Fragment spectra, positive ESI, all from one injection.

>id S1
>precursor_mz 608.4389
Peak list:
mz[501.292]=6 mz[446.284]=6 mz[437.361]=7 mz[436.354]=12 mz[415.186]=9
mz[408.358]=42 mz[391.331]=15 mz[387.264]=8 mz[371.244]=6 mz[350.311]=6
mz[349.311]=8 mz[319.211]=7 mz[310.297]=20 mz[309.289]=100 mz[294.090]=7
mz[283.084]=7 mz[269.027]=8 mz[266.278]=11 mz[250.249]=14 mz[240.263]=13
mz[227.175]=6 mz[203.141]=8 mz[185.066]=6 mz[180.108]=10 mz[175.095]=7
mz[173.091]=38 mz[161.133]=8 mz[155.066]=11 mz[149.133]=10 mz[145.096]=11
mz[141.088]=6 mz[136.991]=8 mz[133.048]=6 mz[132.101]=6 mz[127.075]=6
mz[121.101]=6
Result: Fragments with one fitting formula: 161.133 C12H17+, 121.101 C9H13+. Observed at 418 s.

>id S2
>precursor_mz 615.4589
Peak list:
mz[613.442]=14 mz[612.404]=5 mz[601.202]=6 mz[557.173]=5 mz[556.526]=5
mz[515.342]=6 mz[515.045]=6 mz[462.108]=5 mz[413.064]=6 mz[389.244]=6
mz[382.039]=6 mz[376.673]=5 mz[359.134]=5 mz[353.206]=5 mz[333.138]=5
mz[322.257]=12 mz[321.301]=7 mz[321.243]=100[C20H33O3+] mz[319.261]=6[C19H36NaO2+] mz[319.226]=36[C20H31O3+]
mz[299.262]=5 mz[279.241]=5 mz[276.106]=5 mz[271.061]=5 mz[266.187]=6
mz[258.232]=5 mz[241.198]=8 mz[235.099]=5 mz[224.177]=5 mz[193.836]=5
mz[180.073]=5 mz[167.145]=5 mz[131.086]=5[C10H11+] mz[125.994]=5 mz[123.120]=10
mz[109.104]=9
Result: Best ion formula, uncertain: C36H64NaO6+. Observed at 435 s.

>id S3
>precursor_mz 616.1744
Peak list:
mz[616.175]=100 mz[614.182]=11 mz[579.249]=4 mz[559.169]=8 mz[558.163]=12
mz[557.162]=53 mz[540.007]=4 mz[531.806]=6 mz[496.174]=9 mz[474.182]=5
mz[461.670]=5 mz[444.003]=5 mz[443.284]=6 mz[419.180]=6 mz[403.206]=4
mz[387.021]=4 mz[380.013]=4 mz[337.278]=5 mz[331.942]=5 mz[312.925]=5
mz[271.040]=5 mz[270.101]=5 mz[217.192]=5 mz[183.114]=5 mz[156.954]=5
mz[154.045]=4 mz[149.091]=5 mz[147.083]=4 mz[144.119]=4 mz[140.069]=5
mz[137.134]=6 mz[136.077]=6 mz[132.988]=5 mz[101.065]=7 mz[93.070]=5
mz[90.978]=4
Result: Fragments with one fitting formula: 149.091 C5H13N2O3+, 93.070 C7H9+. Observed at 365 s.

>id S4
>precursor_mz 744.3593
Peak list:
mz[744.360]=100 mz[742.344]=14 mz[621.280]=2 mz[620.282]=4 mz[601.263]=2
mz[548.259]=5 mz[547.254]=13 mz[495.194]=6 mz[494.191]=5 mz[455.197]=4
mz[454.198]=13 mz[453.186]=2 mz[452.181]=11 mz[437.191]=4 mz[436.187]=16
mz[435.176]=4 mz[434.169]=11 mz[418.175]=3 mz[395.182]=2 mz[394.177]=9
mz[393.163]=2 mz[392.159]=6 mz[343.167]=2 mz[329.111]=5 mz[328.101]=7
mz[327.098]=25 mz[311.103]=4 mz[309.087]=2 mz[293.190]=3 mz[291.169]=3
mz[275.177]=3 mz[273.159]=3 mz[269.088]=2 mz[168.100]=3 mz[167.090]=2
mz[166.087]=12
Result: No annotation. Observed at 256 s.

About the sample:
Species: Mus musculus
Instrument: impact
Study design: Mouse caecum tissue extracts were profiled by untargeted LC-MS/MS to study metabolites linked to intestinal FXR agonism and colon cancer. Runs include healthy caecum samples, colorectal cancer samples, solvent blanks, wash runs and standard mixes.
Material: caecum tissue
Method: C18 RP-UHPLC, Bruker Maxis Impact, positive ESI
Health: healthy
Extract: methanol-water (1:1)
Project: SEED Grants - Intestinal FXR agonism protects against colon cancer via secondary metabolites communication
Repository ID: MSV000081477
